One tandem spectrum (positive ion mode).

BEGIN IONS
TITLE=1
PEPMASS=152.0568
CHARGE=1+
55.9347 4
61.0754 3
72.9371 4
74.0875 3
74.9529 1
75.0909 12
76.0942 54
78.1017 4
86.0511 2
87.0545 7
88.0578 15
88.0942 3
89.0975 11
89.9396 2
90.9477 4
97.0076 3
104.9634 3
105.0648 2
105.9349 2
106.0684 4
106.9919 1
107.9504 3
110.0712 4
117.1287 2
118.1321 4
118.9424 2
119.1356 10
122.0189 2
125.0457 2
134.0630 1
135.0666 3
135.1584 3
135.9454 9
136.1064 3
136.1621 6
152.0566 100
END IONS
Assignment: No annotation. Retention 152 s. CE 40.

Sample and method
Source: Caenorhabditis elegans
Treatment: heat shock
Extract: Unfractionated
Method: positive mode
Title: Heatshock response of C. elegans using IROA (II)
